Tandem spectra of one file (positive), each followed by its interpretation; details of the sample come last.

spec = Spectrum(Title=1, ParentMz=573.2909, PrecursorCharge="1+", mz=np.array([573.288, 427.233, 387.201, 373.186, 245.138, 241.143, 227.128, 201.112, 187.096, 183.101, 169.086, 129.055, 111.044, 101.060]), intensity=np.array([3, 2, 9, 12, 3, 29, 7, 18, 100, 13, 16, 17, 32, 8]), ann=["precursor", "", "C19H31O8+", "C18H29O8+", "", "C13H21O4+", "C12H19O4+", "C10H17O4+", "C9H15O4+", "C10H15O3+", "C9H13O3+", "C6H9O3+", "C6H7O2+", "C5H9O2+"])
Interpretation: C28H45O12+; most likely C28H44O12 as [M+H]+. No structure assigned. RT = 537 s

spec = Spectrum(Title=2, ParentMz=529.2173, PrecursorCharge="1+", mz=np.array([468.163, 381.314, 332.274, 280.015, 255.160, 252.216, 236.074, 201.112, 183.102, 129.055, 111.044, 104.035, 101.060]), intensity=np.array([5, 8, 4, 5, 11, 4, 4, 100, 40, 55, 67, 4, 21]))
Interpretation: Ranked ion formulas (unconfirmed): C27H33N2O9+ (84% of fragment height). RT = 551 s

spec = Spectrum(Title=3, ParentMz=601.3220, PrecursorCharge="1+", mz=np.array([401.217, 329.159, 311.149, 255.159, 201.112, 183.101, 147.065, 129.055, 111.044, 101.060]), intensity=np.array([6, 5, 4, 19, 100, 45, 8, 50, 56, 18]), ann=["C20H33O8+", "C16H25O7+", "", "C14H23O4+", "C10H17O4+", "C10H15O3+", "C6H11O4+", "C6H9O3+", "C6H7O2+", "C5H9O2+"])
Interpretation: Likely (AA-BD)3 cyclic, O=C1CCCCC(=O)OCCCCOC(=O)CCCCC(=O)OCCCCOC(=O)CCCCC(=O)OCCCCO1 (C30H48O12, [M+H]+). Class: Carboxylic acids and derivatives. RT = 553 s.
Candidates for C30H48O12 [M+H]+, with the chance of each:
  (AA-BD)3 cyclic, O=C1CCCCC(=O)OCCCCOC(=O)CCCCC(=O)OCCCCOC(=O)CCCCC(=O)OCCCCO1, p=81%
  none of these, p=19%

spec = Spectrum(Title=4, ParentMz=427.1390, PrecursorCharge="1+", mz=np.array([427.139, 359.076, 341.066, 261.112, 217.086, 199.075, 193.049, 149.023]), intensity=np.array([40, 51, 45, 17, 54, 4, 100, 36]), ann=["precursor", "C18H15O8+ loss of C5H8", "C18H13O7+ loss of C5H10O", "C15H17O4+", "C13H13O3+", "", "C10H9O4+", "C8H5O3+"])
Interpretation: C23H23O8+; most likely C23H22O8 as [M+H]+. No structure assigned. RT = 569 s

spec = Spectrum(Title=5, ParentMz=764.4058, PrecursorCharge="1+", mz=np.array([487.252, 315.180, 301.164, 287.148, 255.159, 241.143, 201.112, 187.096, 183.101, 169.086, 129.055, 115.075, 111.044, 101.060]), intensity=np.array([9, 13, 75, 25, 11, 25, 10, 26, 18, 8, 10, 100, 14, 77]), ann=["C24H39O10+", "C16H27O6+", "C15H25O6+", "C14H23O6+", "C14H23O4+", "C13H21O4+", "C10H17O4+", "C9H15O4+", "C10H15O3+", "C9H13O3+", "C6H9O3+", "C6H11O2+", "C6H7O2+", "C5H9O2+"])
Interpretation: Ion formula probably C36H62NO16+. RT = 569 s

spec = Spectrum(Title=6, ParentMz=604.3273, PrecursorCharge="1+", mz=np.array([587.306, 493.258, 419.222, 387.201, 325.180, 255.159, 241.143, 209.117, 201.112, 187.096, 183.101, 135.080, 111.044, 107.049]), intensity=np.array([4, 15, 16, 9, 4, 3, 9, 39, 17, 14, 5, 100, 3, 5]), ann=["", "C30H37O6+", "C27H31O4+", "", "C21H25O3+", "", "C13H21O4+", "C12H17O3+ (*C(C)(C)c1ccc(OCC(O)CO)cc1)", "C10H17O4+", "C9H15O4+", "C10H15O3+", "C9H11O+ (*C(C)(C)c1ccc(O)cc1)", "", "C7H7O+"])
Interpretation: Likely CC(C)(c1ccc(O)cc1)c1ccc(OCC(O)COc2ccc(C(C)(C)c3ccc(OCC(O)CO)cc3)cc2)cc1 (C36H42O7, [M+NH4]+). RT = 606 s.
Candidates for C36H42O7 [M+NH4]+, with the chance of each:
  CC(C)(c1ccc(O)cc1)c1ccc(OCC(O)COc2ccc(C(C)(C)c3ccc(OCC(O)CO)cc3)cc2)cc1, p=75%
  none of these, p=25%

spec = Spectrum(Title=7, ParentMz=936.4782, PrecursorCharge="1+", mz=np.array([487.253, 473.238, 373.185, 301.164, 287.149, 241.143, 227.127, 187.096, 183.101, 169.086, 129.055, 115.075, 111.044, 101.060]), intensity=np.array([10, 14, 10, 33, 85, 30, 12, 31, 10, 22, 6, 26, 19, 100]), ann=["C24H39O10+", "C23H37O10+", "C18H29O8+", "C15H25O6+", "C14H23O6+", "C13H21O4+", "C12H19O4+", "C9H15O4+", "C10H15O3+", "C9H13O3+", "C6H9O3+", "C6H11O2+", "C6H7O2+", "C5H9O2+"])
Interpretation: C44H74NO20+; most likely C44H70O20 as [M+NH4]+. No structure assigned. Class: Carboxylic acids and derivatives. RT = 613 s

spec = Spectrum(Title=8, ParentMz=518.2958, PrecursorCharge="1+", mz=np.array([441.245, 387.200, 357.144, 301.164, 255.159, 241.143, 201.112, 187.096, 183.101, 169.086, 129.055, 115.075, 111.044, 101.060]), intensity=np.array([3, 3, 3, 73, 68, 68, 27, 40, 82, 6, 27, 59, 34, 100]), ann=["", "", "", "C15H25O6+", "C14H23O4+", "C13H21O4+", "C10H17O4+", "C9H15O4+", "C10H15O3+", "C9H13O3+", "C6H9O3+", "C6H11O2+", "C6H7O2+", "C5H9O2+"])
Interpretation: C25H44NO10+; most likely C25H40O10 as [M+NH4]+. No structure assigned. RT = 621 s

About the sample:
Species: Mus musculus; MERS coronavirus
Instrument: LTQ Orbitrap Velos
Preparation in this study: MPLEx chloroform/methanol extraction of lung homogenate; lipid (organic) phase analysed by LC-MS/MS on an LTQ Orbitrap Velos, positive mode, HSS T3 column.
Study design: Lipidomics of lungs from hDPP4 transgenic mice infected with mouse-adapted icMERS-CoV at two doses, compared with mock-infected controls, sampled on days 2, 4 and 7. The study is part of a multi-omics compendium of host responses to viral infection.
Method: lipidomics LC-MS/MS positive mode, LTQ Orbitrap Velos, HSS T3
Time: day 7
Strain: C57BL/6J-hDPP4
Dose: 5x10^4 pfu
Material: lung
Treatment: icMERS-CoV MA1 infection, 5x10^4 pfu
Dataset: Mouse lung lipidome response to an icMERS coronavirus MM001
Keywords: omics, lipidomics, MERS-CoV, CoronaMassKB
